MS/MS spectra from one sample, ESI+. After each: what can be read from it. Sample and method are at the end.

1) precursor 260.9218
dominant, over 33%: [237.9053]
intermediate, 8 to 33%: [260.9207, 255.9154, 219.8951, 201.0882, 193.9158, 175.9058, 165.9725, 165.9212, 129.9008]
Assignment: Reads as inorganic or metal-containing ion. Confidence 0.80. RT 863 s.

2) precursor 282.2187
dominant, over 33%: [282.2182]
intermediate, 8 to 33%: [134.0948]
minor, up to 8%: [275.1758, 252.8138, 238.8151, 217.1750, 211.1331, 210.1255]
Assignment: [M+H]+ of C20H27N; best candidate, uncertain: N-phenyl-4-(2,4,4-trimethylpentan-2-yl)aniline, CC(C)(C)CC(C)(C)c1ccc(Nc2ccccc2)cc1. Class: Benzene and substituted derivatives. Confidence 0.56. RT 819 s.
Chance of each structure for C20H27N [M+H]+: 0.56 N-phenyl-4-(2,4,4-trimethylpentan-2-yl)aniline, CC(C)(C)CC(C)(C)c1ccc(Nc2ccccc2)cc1; 0.10 DBDPA, CC(C)(C)c1ccc(Nc2ccc(C(C)(C)C)cc2)cc1; 0.06 4-(2-methylheptan-2-yl)-N-phenylaniline, CCCCCC(C)(C)c1ccc(Nc2ccccc2)cc1; 0.28 other
Assigned peaks: 134.0948: C9H12N+; 210.1255: C15H16N+ (loss of C5H12); 211.1331: C15H17N+•; 282.2182: C20H28N+ precursor

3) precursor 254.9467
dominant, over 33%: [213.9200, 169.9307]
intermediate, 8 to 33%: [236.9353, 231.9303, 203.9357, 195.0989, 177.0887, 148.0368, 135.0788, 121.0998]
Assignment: Probably not a sample metabolite as such: iron adduct ion, FeC4H9NO6S+. Confidence 0.52. RT 861 s.

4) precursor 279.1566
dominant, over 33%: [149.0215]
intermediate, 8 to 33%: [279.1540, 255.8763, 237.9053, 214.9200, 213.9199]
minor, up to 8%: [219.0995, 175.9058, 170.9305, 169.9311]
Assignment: Tentatively Dibutyl phthalate, CCCCOC(=O)c1ccccc1C(=O)OCCCC or a related isomer (C16H22O4, [M+H]+). Confidence 0.61. RT 853 s.
Chance of each structure for C16H22O4 [M+H]+: 0.24 Dibutyl phthalate, CCCCOC(=O)c1ccccc1C(=O)OCCCC; 0.03 Diisobutyl phthalate, CC(C)COC(=O)c1ccccc1C(=O)OCC(C)C; 0.73 other
Assigned peaks: 149.0215: C8H5O3+; 219.0995: C13H15O3+ (loss of C3H8O); 279.1540: C16H23O4+ precursor

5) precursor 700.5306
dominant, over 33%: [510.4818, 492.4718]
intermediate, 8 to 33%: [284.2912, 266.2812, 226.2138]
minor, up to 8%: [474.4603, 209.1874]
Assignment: Formula candidates: C39H74NO9+ (79% of fragment height). RT 813 s.

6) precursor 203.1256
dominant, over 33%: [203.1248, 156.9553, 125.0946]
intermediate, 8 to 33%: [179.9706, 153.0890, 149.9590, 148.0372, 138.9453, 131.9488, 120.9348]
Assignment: Tentatively Sebacic acid, O=C(O)CCCCCCCCC(=O)O or a related isomer (C10H18O4, [M+H]+). Much of the strong signal is not assigned to this ion. RT 855 s.

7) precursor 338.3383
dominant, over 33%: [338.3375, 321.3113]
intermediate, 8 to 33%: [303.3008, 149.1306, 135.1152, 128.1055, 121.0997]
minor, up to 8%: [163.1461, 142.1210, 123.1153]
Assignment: A weak lead: FA 22:1 amide, C22H43NO, [M+H]+. Confidence 0.54. RT 798 s.
Assigned peaks: 121.0997: C9H13+; 123.1153: C9H15+; 128.1055: C7H14NO+; 135.1152: C10H15+; 142.1210: C8H16NO+; 149.1306: C11H17+; 163.1461: C12H19+; 303.3008: C22H39+ (loss of H2O + NH3); 321.3113: C22H41O+ (loss of NH3); 338.3375: C22H44NO+ precursor

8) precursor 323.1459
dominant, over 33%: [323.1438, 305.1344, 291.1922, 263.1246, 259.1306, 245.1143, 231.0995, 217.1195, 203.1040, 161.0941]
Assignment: C17H23O6+; most likely C17H22O6 as [M+H]+. No structure assigned. Confidence 0.83. RT 886 s.
Assigned peaks: 161.0941: C11H13O+; 203.1040: C13H15O2+; 217.1195: C14H17O2+; 231.0995: C14H15O3+ (loss of C3H8O3); 245.1143: C15H17O3+ (loss of C2H6O3); 259.1306: C16H19O3+ (loss of CH2O2 + H2O); 263.1246: C15H19O4+ (loss of C2H4O2); 305.1344: C17H21O5+ (loss of H2O); 323.1438: C17H23O6+ precursor

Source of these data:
MS platform: Orbitrap Fusion
Preparation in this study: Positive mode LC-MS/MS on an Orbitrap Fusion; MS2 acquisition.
Method: positive mode, MS2, Orbitrap Fusion
Project: DOM Interlab-LCMS 2021 - lab20
